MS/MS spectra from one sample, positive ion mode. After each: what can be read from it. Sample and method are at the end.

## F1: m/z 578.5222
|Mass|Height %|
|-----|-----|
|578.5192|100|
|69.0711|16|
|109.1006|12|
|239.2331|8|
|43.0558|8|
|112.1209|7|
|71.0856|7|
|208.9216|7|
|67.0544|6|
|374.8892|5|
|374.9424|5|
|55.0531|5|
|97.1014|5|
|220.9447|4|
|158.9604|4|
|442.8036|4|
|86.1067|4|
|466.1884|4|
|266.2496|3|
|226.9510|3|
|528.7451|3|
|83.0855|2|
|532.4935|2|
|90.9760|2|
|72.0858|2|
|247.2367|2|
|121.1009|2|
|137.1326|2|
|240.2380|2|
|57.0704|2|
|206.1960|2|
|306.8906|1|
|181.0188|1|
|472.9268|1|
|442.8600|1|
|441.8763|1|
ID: Low-mass fragments fit 137.1326 C10H17+, 121.1009 C9H13+, 109.1006 C8H13+, 97.1014 C7H13+, 83.0855 C6H11+, 71.0856 C5H11+, 67.0544 C5H7+, 57.0704 C4H9+. No confident formula. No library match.

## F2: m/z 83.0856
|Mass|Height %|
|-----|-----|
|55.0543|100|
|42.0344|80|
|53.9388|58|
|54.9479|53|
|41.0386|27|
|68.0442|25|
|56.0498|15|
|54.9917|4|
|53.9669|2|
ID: Mass differences fit C2H4 to 55.0543, C3H6 to 41.0386. Composition C6H11+; not identified further. Much of the strong signal is not assigned to this ion.

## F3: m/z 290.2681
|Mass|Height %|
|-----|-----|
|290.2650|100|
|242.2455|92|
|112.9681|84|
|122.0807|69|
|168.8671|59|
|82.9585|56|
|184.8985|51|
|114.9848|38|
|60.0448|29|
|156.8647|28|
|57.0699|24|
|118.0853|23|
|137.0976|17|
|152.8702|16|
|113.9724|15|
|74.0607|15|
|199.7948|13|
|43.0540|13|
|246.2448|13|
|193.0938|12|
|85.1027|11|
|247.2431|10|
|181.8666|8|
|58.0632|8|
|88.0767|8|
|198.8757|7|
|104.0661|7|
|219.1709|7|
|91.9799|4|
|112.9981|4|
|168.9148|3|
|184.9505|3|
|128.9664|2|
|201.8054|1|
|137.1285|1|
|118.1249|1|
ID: Low-mass fragments fit 122.0807 C4H12NO3+, 118.0853 C5H12NO2+, 60.0448 C2H6NO+, 57.0699 C4H9+, 43.0540 C3H7+. No confident formula. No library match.

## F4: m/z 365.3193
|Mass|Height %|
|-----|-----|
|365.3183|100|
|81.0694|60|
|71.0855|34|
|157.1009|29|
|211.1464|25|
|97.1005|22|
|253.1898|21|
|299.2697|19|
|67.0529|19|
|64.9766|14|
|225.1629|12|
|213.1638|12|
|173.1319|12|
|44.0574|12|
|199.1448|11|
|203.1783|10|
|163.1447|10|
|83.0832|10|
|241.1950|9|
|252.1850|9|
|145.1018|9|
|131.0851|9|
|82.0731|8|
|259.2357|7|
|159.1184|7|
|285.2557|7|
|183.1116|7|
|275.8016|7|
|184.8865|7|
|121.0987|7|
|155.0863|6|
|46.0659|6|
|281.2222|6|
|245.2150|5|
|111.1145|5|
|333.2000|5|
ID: Ion formula probably C27H41+. Confidence 0.59.

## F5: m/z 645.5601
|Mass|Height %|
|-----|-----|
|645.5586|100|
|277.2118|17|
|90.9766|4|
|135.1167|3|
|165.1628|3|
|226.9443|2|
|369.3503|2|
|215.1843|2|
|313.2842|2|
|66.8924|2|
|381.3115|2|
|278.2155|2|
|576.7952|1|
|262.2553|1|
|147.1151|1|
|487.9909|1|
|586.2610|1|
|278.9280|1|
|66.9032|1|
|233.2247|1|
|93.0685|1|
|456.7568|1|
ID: Ion formula probably C45H73O2+.

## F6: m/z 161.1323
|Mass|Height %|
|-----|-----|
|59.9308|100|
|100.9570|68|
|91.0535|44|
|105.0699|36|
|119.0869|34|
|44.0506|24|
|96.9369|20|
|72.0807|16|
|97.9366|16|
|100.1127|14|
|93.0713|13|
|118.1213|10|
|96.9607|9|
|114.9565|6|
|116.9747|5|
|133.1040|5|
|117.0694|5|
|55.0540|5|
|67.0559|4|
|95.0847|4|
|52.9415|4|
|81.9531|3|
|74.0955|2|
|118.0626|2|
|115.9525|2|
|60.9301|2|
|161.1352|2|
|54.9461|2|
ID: Mass differences fit C4H8 to 105.0699. Ion formula probably C12H17+. Much of the strong signal is not assigned to this ion.

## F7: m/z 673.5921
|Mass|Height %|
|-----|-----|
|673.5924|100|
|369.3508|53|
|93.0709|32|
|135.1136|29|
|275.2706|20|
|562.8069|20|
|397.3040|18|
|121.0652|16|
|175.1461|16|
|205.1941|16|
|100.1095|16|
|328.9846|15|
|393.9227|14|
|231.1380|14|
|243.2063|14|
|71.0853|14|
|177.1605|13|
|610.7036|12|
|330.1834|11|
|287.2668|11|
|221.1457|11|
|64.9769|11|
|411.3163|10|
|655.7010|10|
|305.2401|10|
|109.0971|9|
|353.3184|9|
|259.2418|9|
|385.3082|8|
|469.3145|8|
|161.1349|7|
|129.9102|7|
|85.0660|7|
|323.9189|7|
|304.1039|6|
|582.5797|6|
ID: Tentatively the lipid CE 20:4 (C47H76O2, [M+H]+). Much of the strong signal is not assigned to this ion.

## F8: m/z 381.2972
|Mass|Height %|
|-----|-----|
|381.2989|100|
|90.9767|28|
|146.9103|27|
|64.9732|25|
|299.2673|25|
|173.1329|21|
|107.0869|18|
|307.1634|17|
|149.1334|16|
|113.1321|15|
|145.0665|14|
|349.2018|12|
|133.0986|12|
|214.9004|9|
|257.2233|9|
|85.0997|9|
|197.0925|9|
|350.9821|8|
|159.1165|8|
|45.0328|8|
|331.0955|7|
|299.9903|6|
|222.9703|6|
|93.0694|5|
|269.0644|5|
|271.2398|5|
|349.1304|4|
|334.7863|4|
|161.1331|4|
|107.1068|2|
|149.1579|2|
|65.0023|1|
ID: Low-mass fragments fit 159.1165 C12H15+, 113.1321 C8H17+, 93.0694 C7H9+, 45.0328 C2H5O+. No confident formula. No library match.

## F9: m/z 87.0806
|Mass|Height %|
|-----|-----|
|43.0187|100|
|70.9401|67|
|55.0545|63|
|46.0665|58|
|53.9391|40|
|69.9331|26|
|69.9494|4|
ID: Mass differences fit CH4O to 55.0545. Ion formula probably C5H11O+. The call may need more than this one scan.

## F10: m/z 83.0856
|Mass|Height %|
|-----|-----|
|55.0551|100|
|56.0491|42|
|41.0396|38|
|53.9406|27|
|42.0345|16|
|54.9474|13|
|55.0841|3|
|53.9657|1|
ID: Mass differences fit C2H4 to 55.0551, C3H6 to 41.0396. Ion formula probably C6H11+. The call may need more than this one scan.

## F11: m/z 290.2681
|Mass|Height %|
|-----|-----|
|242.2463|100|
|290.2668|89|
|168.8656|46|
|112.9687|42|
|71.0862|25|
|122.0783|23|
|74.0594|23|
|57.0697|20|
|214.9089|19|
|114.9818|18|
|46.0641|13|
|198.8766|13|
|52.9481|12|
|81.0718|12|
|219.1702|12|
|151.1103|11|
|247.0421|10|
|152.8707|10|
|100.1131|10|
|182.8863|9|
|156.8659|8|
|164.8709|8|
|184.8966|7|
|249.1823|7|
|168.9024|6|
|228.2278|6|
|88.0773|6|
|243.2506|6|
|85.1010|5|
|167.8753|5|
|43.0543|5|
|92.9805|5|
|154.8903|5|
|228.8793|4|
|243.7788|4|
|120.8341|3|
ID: Low-mass fragments fit 85.1010 C6H13+, 74.0594 C3H8NO+, 57.0697 C4H9+. No confident formula. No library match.

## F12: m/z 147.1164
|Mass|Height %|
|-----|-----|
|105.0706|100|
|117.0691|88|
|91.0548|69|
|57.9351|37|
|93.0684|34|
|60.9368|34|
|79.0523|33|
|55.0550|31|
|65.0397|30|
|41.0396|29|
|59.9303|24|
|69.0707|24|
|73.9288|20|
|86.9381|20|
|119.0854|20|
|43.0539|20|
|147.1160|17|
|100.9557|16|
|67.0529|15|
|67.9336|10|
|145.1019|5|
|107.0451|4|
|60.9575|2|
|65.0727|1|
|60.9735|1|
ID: Mass differences fit C2H4 to 119.0854, C3H6 to 105.0706, C4H8 to 91.0548, C6H6 to 69.0707. Ion formula probably C11H15+. Confidence 0.78.

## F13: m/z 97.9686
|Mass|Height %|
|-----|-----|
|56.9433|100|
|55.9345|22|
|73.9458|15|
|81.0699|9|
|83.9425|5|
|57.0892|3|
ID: Likely inorganic or metal-containing ion. Confidence 0.80.

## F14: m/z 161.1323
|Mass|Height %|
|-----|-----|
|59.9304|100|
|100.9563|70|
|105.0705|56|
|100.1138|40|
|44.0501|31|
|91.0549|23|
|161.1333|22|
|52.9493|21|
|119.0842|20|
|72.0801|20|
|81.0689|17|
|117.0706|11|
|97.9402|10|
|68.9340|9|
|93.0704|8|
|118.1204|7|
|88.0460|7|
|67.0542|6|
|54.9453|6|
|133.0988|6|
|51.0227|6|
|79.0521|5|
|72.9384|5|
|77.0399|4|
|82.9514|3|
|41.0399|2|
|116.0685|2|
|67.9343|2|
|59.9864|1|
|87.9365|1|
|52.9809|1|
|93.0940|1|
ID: Mass differences fit C3H6 to 119.0842, C4H8 to 105.0705. Ion formula probably C12H17+. The call may need more than this one scan. Much of the strong signal is not assigned to this ion.

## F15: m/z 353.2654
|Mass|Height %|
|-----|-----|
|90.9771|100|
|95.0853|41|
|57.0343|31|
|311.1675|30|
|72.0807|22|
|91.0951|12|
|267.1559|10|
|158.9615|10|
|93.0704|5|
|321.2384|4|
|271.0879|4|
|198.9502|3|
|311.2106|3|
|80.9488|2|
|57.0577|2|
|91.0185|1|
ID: Low-mass fragments fit 95.0853 C7H11+, 72.0807 C4H10N+. No confident formula. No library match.

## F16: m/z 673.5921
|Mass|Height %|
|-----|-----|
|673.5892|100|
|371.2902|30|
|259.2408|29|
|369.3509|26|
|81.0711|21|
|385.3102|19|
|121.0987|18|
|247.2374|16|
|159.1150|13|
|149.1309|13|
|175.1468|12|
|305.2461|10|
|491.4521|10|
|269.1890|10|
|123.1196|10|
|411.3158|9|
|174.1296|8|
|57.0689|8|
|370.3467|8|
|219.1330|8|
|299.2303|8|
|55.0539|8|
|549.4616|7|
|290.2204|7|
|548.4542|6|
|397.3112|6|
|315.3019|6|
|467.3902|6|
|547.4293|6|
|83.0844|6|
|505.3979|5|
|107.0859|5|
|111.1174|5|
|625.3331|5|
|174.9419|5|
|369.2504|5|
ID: Ion formula probably C47H77O2+.

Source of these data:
Organism or sample type: Homo sapiens
Instrument: 6545 Q-TOF LC/MS
Study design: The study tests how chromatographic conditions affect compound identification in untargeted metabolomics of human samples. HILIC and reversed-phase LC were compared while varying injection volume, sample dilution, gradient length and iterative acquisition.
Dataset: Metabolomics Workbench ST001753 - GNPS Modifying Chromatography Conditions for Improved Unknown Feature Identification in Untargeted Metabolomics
Keywords: GNPS
